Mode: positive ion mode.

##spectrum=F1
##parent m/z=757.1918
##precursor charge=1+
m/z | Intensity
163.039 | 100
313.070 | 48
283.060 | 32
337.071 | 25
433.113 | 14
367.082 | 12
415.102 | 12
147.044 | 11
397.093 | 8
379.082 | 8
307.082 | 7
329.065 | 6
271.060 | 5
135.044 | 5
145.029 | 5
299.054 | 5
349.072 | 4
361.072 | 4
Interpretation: Formula candidates: C43H33O13+ (score 0.55, explains 98%). If right, neutral C43H32O13, [M+H]+. Under C43H33O13+: fragments: 433.113 C21H21O10+, 415.102 C21H19O9+, 397.093 C21H17O8+, 379.082 C21H15O7+, 367.082 C20H15O7+, 361.072 C21H13O6+, 349.072 C20H13O6+, 337.071 C19H13O6+, 329.065 C17H13O7+, 313.070 C17H13O6+, 307.082 C15H15O7+, 299.054 C16H11O6+, 283.060 C16H11O5+, 271.060 C15H11O5+, 163.039 C9H7O3+, 147.044 C9H7O2+, 145.029 C9H5O2+, 135.044 C8H7O2+. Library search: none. It comes off at 156 s.

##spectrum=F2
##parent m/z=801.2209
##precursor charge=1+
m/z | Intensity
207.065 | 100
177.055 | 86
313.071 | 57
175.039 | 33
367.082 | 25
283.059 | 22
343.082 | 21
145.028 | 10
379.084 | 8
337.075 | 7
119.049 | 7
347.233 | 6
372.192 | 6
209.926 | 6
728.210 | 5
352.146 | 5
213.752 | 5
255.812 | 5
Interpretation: [M+H]+ of C38H40O19; a weak lead is 6'''-O-Sinapoylsaponarin, COc1cc(C=CC(=O)OCC2OC(Oc3cc4oc(-c5ccc(O)cc5)cc(=O)c4c(O)c3C3OC(CO)C(O)C(O)C3O)C(O)C(O)C2O)cc(OC)c1O or something close to it. Class: Flavonoids. Estimated probability 0.52. It comes off at 159 s.
Possible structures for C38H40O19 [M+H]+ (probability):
6'''-O-Sinapoylsaponarin, COc1cc(C=CC(=O)OCC2OC(Oc3cc4oc(-c5ccc(O)cc5)cc(=O)c4c(O)c3C3OC(CO)C(O)C(O)C3O)C(O)C(O)C2O)cc(OC)c1O: 0.14
2''-O-(6-sinapoylglucosyl)isovitexin, COc1cc(C=CC(=O)OCC2OC(OC3C(c4c(O)cc5oc(-c6ccc(O)cc6)cc(=O)c5c4O)OC(CO)C(O)C3O)C(O)C(O)C2O)cc(OC)c1O: 0.09
other: 0.77
Peak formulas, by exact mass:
m/z 367.082 C20H15O7+
m/z 343.082 C18H15O7+
m/z 313.071 C17H13O6+
m/z 207.065 C11H11O4+
m/z 177.055 C10H9O3+
m/z 175.039 C10H7O3+
m/z 145.028 C9H5O2+
m/z 119.049 C8H7O+

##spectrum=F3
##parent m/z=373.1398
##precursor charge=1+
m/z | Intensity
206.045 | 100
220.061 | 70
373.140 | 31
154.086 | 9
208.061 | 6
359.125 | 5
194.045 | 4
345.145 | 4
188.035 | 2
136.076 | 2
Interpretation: Tentative composition C19H21N2O6+. Estimated probability 0.83. It comes off at 163 s.
Peak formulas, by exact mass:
m/z 373.140 C19H21N2O6+ (precursor)
m/z 359.125 C18H19N2O6+ (loss of CH2)
m/z 345.145 C18H21N2O5+ (loss of CO)
m/z 220.061 C11H10NO4+ (loss of C8H11NO2)
m/z 208.061 C10H10NO4+ (loss of C9H11NO2)
m/z 206.045 C10H8NO4+ (loss of C9H13NO2)
m/z 194.045 C9H8NO4+ (loss of C10H13NO2)
m/z 154.086 C8H12NO2+

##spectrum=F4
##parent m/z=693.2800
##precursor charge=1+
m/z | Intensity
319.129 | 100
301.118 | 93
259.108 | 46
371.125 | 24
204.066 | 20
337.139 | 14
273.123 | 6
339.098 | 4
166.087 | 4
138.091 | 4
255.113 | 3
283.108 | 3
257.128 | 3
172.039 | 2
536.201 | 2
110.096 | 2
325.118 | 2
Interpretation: Ion C35H41N4O11+, likely [M+H]+ of C35H40N4O11; structure open. Estimated probability 0.70. It comes off at 164 s.
Peak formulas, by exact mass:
m/z 371.125 C19H19N2O6+
m/z 337.139 C16H21N2O6+
m/z 319.129 C16H19N2O5+
m/z 301.118 C16H17N2O4+
m/z 273.123 C15H17N2O3+
m/z 259.108 C14H15N2O3+
m/z 204.066 C11H10NO3+

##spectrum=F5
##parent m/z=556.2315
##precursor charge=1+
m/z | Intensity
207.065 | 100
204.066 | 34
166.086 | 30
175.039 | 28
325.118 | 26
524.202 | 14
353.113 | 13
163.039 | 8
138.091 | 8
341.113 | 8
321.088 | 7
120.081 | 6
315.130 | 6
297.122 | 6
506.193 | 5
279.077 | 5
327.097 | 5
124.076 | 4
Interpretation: Tentative composition C28H34N3O9+. Estimated probability 0.51. It comes off at 164 s.
Peak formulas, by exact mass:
m/z 524.202 C27H30N3O8+ (loss of CH4O)
m/z 506.193 C27H28N3O7+ (loss of CH6O2)
m/z 353.113 C19H17N2O5+
m/z 341.113 C18H17N2O5+
m/z 327.097 C17H15N2O5+
m/z 325.118 C18H17N2O4+
m/z 321.088 C18H13N2O4+
m/z 279.077 C16H11N2O3+
m/z 207.065 C11H11O4+
m/z 204.066 C11H10NO3+
m/z 175.039 C10H7O3+
m/z 166.086 C9H12NO2+
m/z 163.039 C9H7O3+
m/z 138.091 C8H12NO+
m/z 124.076 C7H10NO+
m/z 120.081 C8H10N+

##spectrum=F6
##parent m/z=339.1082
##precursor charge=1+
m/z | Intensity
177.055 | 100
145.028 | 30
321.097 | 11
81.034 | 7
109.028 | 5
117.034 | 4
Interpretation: [M+H-H2O]+ of C16H20O9; a weak lead is HY-N2723, COc1cc(C=CC(=O)OCC2OC(O)C(O)C(O)C2O)ccc1O or something close to it. Class: Cinnamic acids and derivatives. Estimated probability 0.51. It comes off at 165 s.
Possible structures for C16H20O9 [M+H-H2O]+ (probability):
HY-N2723, COc1cc(C=CC(=O)OCC2OC(O)C(O)C(O)C2O)ccc1O: 0.15
Feruloyl Hexoside, COc1cc(C=CC(=O)OC2OC(CO)C(O)C(O)C2O)ccc1O: 0.14
other: 0.71
Peak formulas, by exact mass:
m/z 321.097 C16H17O7+ (loss of H2O)
m/z 177.055 C10H9O3+ (loss of C6H10O5)
m/z 145.028 C9H5O2+ (loss of C7H14O6)
m/z 117.034 C8H5O+
m/z 109.028 C6H5O2+
m/z 81.034 C5H5O+

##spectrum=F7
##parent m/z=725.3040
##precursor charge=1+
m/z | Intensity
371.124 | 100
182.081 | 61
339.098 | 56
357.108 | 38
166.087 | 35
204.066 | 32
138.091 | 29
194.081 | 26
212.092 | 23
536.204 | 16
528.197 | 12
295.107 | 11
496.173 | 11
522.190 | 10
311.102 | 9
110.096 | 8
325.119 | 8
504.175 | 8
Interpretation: Fragments with one fitting formula: 138.091 C8H12NO+, 110.096 C7H12N+. No formula scored well. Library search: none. It comes off at 166 s.

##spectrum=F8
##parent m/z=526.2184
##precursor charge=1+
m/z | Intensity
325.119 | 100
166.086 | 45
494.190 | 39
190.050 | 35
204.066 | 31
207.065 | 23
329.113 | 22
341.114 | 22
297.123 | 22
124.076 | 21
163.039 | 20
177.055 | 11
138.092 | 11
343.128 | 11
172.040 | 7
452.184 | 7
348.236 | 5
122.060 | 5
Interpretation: Ion C27H32N3O8+, likely [M+H]+ of C27H31N3O8; structure open. Class: Tetrapyrroles and derivatives. Estimated probability 0.83. It comes off at 168 s.
Peak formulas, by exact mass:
m/z 343.128 C18H19N2O5+ (loss of C9H13NO3)
m/z 341.114 C18H17N2O5+ (loss of C9H15NO3)
m/z 329.113 C17H17N2O5+ (loss of C10H15NO3)
m/z 325.119 C18H17N2O4+
m/z 297.123 C17H17N2O3+
m/z 207.065 C11H11O4+
m/z 204.066 C11H10NO3+
m/z 190.050 C10H8NO3+
m/z 177.055 C10H9O3+
m/z 172.040 C10H6NO2+
m/z 166.086 C9H12NO2+
m/z 163.039 C9H7O3+
m/z 138.092 C8H12NO+
m/z 124.076 C7H10NO+
m/z 122.060 C7H8NO+

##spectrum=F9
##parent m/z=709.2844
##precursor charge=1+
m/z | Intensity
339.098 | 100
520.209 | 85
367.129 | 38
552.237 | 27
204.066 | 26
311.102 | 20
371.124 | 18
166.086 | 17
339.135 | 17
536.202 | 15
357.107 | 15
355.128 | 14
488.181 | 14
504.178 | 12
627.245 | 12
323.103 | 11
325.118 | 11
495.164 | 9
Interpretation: No formula scored well. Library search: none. It comes off at 179 s.

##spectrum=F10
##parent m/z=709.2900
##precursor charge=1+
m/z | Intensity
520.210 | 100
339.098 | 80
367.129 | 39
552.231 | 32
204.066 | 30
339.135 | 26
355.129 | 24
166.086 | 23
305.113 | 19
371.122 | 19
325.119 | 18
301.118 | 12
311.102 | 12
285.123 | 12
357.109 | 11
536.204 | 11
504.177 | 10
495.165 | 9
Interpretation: No formula scored well. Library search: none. It comes off at 180 s.

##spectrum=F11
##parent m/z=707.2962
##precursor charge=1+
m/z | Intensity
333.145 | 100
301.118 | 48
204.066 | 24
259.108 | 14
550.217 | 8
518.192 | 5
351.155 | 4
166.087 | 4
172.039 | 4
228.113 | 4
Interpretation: Tentative composition C36H43N4O11+. A better scan would help confirm this. Estimated probability 0.69. It comes off at 182 s.
Peak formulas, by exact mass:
m/z 518.192 C28H28N3O7+ (loss of C8H15NO4)
m/z 351.155 C17H23N2O6+
m/z 333.145 C17H21N2O5+
m/z 301.118 C16H17N2O4+
m/z 259.108 C14H15N2O3+
m/z 204.066 C11H10NO3+
m/z 166.087 C9H12NO2+

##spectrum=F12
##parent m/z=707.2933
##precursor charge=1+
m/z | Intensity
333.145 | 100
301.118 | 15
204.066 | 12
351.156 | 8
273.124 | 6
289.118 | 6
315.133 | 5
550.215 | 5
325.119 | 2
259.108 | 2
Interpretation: Tentative composition C36H43N4O11+. A better scan would help confirm this. Estimated probability 0.78. It comes off at 185 s.
Peak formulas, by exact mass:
m/z 351.156 C17H23N2O6+
m/z 333.145 C17H21N2O5+
m/z 315.133 C17H19N2O4+
m/z 301.118 C16H17N2O4+
m/z 289.118 C15H17N2O4+
m/z 273.124 C15H17N2O3+
m/z 204.066 C11H10NO3+

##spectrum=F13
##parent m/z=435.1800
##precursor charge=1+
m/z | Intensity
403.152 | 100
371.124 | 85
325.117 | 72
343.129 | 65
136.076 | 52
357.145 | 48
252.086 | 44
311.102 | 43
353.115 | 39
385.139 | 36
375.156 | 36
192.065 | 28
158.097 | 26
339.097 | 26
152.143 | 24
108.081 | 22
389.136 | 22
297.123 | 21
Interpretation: Fragments with one fitting formula: 158.097 C11H12N+, 152.143 C10H18N+, 136.076 C8H10NO+, 108.081 C7H10N+. Commonly read as 136.076 (tyrosine immonium), though other structures fit. No formula scored well. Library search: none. It comes off at 188 s.

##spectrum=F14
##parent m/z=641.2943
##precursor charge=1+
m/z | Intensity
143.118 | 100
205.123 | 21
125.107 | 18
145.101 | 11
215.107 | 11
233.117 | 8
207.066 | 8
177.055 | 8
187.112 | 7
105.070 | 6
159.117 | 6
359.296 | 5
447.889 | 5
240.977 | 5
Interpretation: Fragments with one fitting formula: 159.117 C12H15+, 145.101 C11H13+, 143.118 C7H15N2O+, 125.107 C7H13N2+, 105.070 C8H9+. No formula scored well. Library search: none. It comes off at 192 s.

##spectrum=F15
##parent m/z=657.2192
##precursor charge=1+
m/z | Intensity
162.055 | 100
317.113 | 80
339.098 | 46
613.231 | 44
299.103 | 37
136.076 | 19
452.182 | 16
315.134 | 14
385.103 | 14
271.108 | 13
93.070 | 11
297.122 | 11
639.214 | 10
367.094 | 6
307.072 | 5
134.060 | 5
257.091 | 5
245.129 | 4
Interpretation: Precursor loses CO2 to 613.231. Fragments with one fitting formula: 136.076 C8H10NO+, 93.070 C7H9+. Commonly read as 136.076 (tyrosine immonium), though other structures fit. No formula scored well. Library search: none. It comes off at 196 s.

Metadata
Organism: Cucumis melo
Acquired on: q-exactive
Sample: treatment: seed bacterization with Bacillus subtilis 3610; material: leaf; time: 45 days plant
Project: Bacterized plants 2 - control and 3610
